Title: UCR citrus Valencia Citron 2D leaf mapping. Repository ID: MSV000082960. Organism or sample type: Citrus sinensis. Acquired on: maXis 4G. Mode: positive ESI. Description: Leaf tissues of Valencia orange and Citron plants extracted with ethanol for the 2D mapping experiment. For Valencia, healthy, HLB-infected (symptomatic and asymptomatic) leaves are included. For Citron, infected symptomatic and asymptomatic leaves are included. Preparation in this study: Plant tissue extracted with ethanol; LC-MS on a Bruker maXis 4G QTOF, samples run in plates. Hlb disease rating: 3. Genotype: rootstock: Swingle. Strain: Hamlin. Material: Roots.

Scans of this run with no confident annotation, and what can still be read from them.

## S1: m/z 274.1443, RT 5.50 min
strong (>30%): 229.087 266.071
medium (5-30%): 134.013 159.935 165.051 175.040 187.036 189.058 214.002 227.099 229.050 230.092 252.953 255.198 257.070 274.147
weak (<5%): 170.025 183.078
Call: Tentative composition C16H20NO3+.
Assigned peaks: m/z 274.147 C16H20NO3+ (precursor); m/z 229.087 C14H13O3+ (loss of C2H7N); m/z 175.040 C10H7O3+ (loss of C6H13N)

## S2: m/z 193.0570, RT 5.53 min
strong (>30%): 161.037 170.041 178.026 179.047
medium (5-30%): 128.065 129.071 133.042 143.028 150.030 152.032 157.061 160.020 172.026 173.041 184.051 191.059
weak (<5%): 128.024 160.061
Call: Reads as calcium adduct ion (CaC6H17O2S+).

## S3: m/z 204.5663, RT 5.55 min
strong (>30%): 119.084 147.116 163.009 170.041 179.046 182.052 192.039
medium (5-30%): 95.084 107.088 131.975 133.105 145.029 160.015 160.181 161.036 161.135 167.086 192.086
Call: Unknown.

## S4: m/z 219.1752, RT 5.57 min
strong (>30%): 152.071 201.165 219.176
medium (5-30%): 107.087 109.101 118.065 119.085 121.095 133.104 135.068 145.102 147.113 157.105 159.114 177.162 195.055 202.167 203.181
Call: The ion is C15H23O+. A better scan would help confirm this.

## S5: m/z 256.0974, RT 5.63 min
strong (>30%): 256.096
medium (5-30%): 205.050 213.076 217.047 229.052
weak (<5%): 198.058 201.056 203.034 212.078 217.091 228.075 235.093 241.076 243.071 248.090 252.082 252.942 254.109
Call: Tentative composition C15H14NO3+. A better scan would help confirm this.

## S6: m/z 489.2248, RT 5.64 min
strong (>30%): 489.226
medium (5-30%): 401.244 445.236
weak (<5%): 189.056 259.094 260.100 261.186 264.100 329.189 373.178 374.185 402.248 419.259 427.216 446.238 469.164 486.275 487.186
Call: C28H34NaO6+; most likely C28H34O6 as [M+Na]+. No structure assigned.
Assigned peaks: m/z 489.226 C28H34NaO6+ (precursor); m/z 445.236 C27H34NaO4+ (loss of CO2); m/z 373.178 C23H26NaO3+; m/z 261.186 C17H25O2+; m/z 259.094 C13H16NaO4+; m/z 189.056 C11H9O3+

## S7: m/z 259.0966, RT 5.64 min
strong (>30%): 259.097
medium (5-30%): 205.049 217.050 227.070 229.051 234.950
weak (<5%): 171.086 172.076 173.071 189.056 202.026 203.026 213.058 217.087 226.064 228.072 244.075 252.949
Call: Tentative composition C15H15O4+.
Assigned peaks: m/z 259.097 C15H15O4+ (precursor); m/z 229.051 C13H9O4+ (loss of C2H6); m/z 227.070 C14H11O3+ (loss of CH4O); m/z 226.064 C14H10O3+•; m/z 217.087 C13H13O3+ (loss of C2H2O); m/z 217.050 C12H9O4+ (loss of C3H6); m/z 205.049 C11H9O4+ (loss of C4H6); m/z 202.026 C11H6O4+•; m/z 189.056 C11H9O3+ (loss of C4H6O)

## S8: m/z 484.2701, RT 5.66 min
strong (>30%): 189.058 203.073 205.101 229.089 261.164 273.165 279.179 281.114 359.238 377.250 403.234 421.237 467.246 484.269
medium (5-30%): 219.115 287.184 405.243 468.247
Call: Tentative composition C28H38NO6+. Another ion of the same compound would help confirm this.

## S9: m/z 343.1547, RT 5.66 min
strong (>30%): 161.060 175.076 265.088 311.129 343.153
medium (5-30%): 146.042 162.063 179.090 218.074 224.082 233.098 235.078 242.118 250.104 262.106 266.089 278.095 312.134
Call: The ion is C20H23O5+. A better scan would help confirm this.
Assigned peaks: m/z 343.153 C20H23O5+ (precursor); m/z 311.129 C19H19O4+ (loss of CH4O); m/z 278.095 C18H14O3+•; m/z 175.076 C11H11O2+; m/z 161.060 C10H9O2+

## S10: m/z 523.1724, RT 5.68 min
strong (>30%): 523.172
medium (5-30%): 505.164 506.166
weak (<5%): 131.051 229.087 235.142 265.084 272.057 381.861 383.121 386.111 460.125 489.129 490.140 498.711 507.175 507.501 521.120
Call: Tentative composition C30H28NaO7+. A better scan would help confirm this.

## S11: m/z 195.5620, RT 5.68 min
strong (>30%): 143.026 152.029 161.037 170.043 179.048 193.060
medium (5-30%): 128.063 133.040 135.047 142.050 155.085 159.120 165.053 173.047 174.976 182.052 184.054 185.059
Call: No annotation.

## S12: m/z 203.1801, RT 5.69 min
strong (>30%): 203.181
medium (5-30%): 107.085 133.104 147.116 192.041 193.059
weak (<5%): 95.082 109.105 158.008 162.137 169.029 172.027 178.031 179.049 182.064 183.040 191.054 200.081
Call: The ion is C15H23+. A better scan would help confirm this.

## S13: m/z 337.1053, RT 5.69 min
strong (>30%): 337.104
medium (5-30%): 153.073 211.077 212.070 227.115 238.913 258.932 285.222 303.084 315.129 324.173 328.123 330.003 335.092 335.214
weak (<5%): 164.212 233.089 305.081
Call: The ion is C18H18NaO5+. Another ion of the same compound would help confirm this.

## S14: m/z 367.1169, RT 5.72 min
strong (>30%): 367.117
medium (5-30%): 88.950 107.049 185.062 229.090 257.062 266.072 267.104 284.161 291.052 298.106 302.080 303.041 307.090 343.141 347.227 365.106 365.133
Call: Tentative composition C19H20NaO6+. A better scan would help confirm this.

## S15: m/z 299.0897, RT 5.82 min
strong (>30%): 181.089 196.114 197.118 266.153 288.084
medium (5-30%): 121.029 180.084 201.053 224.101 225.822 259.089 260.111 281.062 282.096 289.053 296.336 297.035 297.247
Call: Tentative composition C15H16NaO5+. A better scan would help confirm this. Much of the strong signal is not assigned to this ion.

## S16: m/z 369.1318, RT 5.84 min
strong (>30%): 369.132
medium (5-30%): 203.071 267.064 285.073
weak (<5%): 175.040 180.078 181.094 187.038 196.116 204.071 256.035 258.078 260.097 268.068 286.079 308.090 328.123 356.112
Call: Tentatively CC(C)CC(=O)OC1c2c(ccc3ccc(=O)oc23)OC(C)(C)C1O or a related isomer (C19H22O6, [M+Na]+).
Assigned peaks: m/z 369.132 C19H22NaO6+ (precursor); m/z 285.073 C14H14NaO5+ (loss of C5H8O); m/z 267.064 C14H12NaO4+; m/z 203.071 C12H11O3+; m/z 187.038 C11H7O3+; m/z 175.040 C10H7O3+
Candidates for C19H22O6 [M+Na]+, with the chance of each: CCC(C)C(=O)OC1c2c(ccc3ccc(=O)oc23)OC(C)(C)C1O (0.08); CC(C)CC(=O)OC1c2c(ccc3ccc(=O)oc23)OC(C)(C)C1O (0.04); CCC(C)C(=O)OC1C(O)c2c(ccc3ccc(=O)oc23)OC1(C)C (0.04); something else (0.84)

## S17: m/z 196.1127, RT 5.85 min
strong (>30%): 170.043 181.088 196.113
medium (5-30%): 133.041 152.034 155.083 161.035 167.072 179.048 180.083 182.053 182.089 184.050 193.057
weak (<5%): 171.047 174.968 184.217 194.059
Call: Tentative composition C14H14N+.

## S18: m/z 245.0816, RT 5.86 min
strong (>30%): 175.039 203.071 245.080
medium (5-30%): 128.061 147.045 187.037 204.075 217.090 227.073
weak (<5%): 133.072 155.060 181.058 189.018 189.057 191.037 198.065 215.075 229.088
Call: Neutral losses: C2H2O to 203.071. Candidate ion formulas, none certain: C14H13O4+ (score 0.91, explains 34%). Top candidate: [M+H]+ of C14H12O4. Under C14H13O4+: fragments: 203.071 C12H11O3+, 175.039 C10H7O3+, 147.045 C9H7O2+.

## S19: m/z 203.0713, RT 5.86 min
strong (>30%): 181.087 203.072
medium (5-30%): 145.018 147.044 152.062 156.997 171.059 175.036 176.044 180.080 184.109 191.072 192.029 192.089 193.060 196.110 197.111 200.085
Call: Tentative composition C12H11O3+. A better scan would help confirm this. Much of the strong signal is not assigned to this ion.

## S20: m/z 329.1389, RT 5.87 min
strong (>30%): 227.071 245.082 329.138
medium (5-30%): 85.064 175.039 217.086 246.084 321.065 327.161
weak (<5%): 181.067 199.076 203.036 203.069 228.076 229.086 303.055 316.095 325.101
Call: C19H21O5+; most likely C19H20O5 as [M+H]+. No structure assigned. A better scan would help confirm this.
Assigned peaks: m/z 329.138 C19H21O5+ (precursor); m/z 245.082 C14H13O4+ (loss of C5H8O); m/z 229.086 C14H13O3+; m/z 227.071 C14H11O3+; m/z 217.086 C13H13O3+; m/z 175.039 C10H7O3+; m/z 85.064 C5H9O+

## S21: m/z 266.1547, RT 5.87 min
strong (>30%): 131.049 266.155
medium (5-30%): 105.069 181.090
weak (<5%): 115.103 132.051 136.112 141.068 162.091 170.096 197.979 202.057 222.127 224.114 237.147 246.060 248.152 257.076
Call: The ion is C18H20NO+. A better scan would help confirm this.
Assigned peaks: m/z 266.155 C18H20NO+ (precursor); m/z 222.127 C16H16N+ (loss of C2H4O); m/z 136.112 C9H14N+; m/z 131.049 C9H7O+

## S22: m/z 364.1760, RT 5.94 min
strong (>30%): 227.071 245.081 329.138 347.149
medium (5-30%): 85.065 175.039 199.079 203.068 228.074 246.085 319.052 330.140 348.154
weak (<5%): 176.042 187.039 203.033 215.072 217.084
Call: The ion is C19H26NO6+.

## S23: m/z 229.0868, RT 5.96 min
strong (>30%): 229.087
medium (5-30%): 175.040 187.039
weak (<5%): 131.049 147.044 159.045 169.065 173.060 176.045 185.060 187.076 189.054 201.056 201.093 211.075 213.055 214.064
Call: C14H13O3+; most likely C14H12O3 as [M+H]+. No structure assigned.

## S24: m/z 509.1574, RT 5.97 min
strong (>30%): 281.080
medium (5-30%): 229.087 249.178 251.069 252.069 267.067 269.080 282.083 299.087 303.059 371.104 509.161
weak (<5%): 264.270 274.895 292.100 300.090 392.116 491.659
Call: Tentative composition C29H26NaO7+. A better scan would help confirm this.

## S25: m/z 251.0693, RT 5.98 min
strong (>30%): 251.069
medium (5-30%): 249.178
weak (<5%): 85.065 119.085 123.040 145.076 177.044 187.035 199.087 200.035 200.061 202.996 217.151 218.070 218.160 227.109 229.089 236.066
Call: Tentative composition C14H12NaO3+. Another ion of the same compound would help confirm this.
